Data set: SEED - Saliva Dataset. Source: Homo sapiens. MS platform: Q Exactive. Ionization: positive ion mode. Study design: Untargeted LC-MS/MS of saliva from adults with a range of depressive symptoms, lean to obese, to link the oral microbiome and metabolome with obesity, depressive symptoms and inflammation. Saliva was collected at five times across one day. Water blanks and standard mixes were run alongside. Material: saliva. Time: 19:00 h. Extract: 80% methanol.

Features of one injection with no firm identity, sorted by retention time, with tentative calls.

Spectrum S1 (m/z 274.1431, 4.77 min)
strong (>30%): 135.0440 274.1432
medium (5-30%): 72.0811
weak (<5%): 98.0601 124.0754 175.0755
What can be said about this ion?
Tentatively Piperamide-C5:1, O=C(C=CCCc1ccc2c(c1)OCO2)N1CCCC1 (C16H19NO3, [M+H]+). Class: Benzodioxoles.
Chance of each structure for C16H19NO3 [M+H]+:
- Piperamide-C5:1, O=C(C=CCCc1ccc2c(c1)OCO2)N1CCCC1 0.67
- something else 0.33
Annotated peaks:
- 274.1432 precursor
- 175.0755 C11H11O2+ loss of C5H9NO
- 135.0440 C8H7O2+
- 124.0754 C7H10NO+
- 98.0601 C5H8NO+
- 72.0811 C4H10N+

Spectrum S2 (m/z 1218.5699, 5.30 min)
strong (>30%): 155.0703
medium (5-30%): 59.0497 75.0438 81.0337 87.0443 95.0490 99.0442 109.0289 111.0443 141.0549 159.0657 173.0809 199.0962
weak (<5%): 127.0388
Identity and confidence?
Low-mass fragments fit 155.0703 C8H11O3+, 141.0549 C7H9O3+, 111.0443 C6H7O2+, 109.0289 C6H5O2+, 99.0442 C5H7O2+, 87.0443 C4H7O2+, 81.0337 C5H5O+, 75.0438 C3H7O2+, 59.0497 C3H7O+.

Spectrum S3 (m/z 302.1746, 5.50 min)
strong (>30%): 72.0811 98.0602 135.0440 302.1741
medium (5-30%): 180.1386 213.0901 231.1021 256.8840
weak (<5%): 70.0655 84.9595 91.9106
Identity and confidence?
Tentatively Piperamide-C7:1, O=C(CCCCC=Cc1ccc2c(c1)OCO2)N1CCCC1 (C18H23NO3, [M+H]+). Class: Benzodioxoles.
Chance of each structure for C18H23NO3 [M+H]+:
- Piperamide-C7:1, O=C(CCCCC=Cc1ccc2c(c1)OCO2)N1CCCC1 0.62
- something else 0.38
Annotated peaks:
- 302.1741 precursor
- 231.1021 C14H15O3+ loss of C4H9N
- 180.1386 C11H18NO+
- 135.0440 C8H7O2+
- 98.0602 C5H8NO+
- 72.0811 C4H10N+
- 70.0655 C4H8N+

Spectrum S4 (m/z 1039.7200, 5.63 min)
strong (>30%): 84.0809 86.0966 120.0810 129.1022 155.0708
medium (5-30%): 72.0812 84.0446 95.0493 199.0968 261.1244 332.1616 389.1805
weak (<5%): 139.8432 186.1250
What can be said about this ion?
Low-mass fragments fit 155.0708 C8H11O3+, 129.1022 C6H13N2O+, 120.0810 C8H10N+, 95.0493 C6H7O+, 86.0966 C5H12N+, 84.0809 C5H10N+, 84.0446 C4H6NO+, 72.0812 C4H10N+. Often a marker: 120.0810 (phenylalanine immonium), 86.0966 (leucine or isoleucine immonium), 84.0809 (lysine or pipecolate immonium); isomers are possible.

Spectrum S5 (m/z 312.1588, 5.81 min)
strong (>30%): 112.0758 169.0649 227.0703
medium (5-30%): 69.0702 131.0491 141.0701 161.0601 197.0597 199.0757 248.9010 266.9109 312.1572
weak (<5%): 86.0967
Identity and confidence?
Likely Piperettine, O=C(C=CC=CC=Cc1ccc2c(c1)OCO2)N1CCCCC1 (C19H21NO3, [M+H]+). Class: Benzodioxoles.
Chance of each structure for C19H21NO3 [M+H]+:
- Piperettine, O=C(C=CC=CC=Cc1ccc2c(c1)OCO2)N1CCCCC1 0.71
- something else 0.29
Annotated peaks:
- 312.1572 precursor
- 227.0703 C14H11O3+ loss of C5H11N
- 199.0757 C13H11O2+
- 197.0597 C13H9O2+
- 169.0649 C12H9O+
- 161.0601 C10H9O2+
- 141.0701 C11H9+
- 131.0491 C9H7O+
- 112.0758 C6H10NO+
- 86.0967 C5H12N+
- 69.0702 C5H9+

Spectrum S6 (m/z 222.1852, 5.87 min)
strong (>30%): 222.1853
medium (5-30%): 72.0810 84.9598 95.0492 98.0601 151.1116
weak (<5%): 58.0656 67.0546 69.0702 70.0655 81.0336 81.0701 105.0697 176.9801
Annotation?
Likely the lipid FA 10:2 amide of pyrrolidine (C14H23NO, [M+H]+).
Annotated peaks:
- 222.1853 precursor
- 151.1116 C10H15O+ loss of C4H9N
- 105.0697 C8H9+
- 98.0601 C5H8NO+
- 95.0492 C6H7O+
- 81.0701 C6H9+
- 81.0336 C5H5O+
- 72.0810 C4H10N+
- 70.0655 C4H8N+
- 69.0702 C5H9+
- 67.0546 C5H7+
- 58.0656 C3H8N+

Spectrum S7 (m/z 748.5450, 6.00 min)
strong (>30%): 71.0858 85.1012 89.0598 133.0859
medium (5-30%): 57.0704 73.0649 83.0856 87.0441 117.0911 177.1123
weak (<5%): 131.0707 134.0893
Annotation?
Tentatively CCCCCCCCCCOCCOCCOCCOCCOCCOCCOCCOCCOCCOCCOCCOCCOCCO or a related isomer (C36H74O14, [M+NH4]+). Class: Organooxygen compounds.
Chance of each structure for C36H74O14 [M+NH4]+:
- CCCCCCCCCCOCCOCCOCCOCCOCCOCCOCCOCCOCCOCCOCCOCCOCCO 0.60
- something else 0.40
Annotated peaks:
- 177.1123 C8H17O4+
- 133.0859 C6H13O3+
- 131.0707 C6H11O3+
- 117.0911 C6H13O2+
- 89.0598 C4H9O2+
- 87.0441 C4H7O2+
- 85.1012 C6H13+
- 83.0856 C6H11+
- 73.0649 C4H9O+
- 71.0858 C5H11+
- 57.0704 C4H9+

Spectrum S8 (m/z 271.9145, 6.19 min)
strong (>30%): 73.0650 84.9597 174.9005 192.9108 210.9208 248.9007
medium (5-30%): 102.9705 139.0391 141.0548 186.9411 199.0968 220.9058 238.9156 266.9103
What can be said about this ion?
Likely inorganic or metal-containing ion.
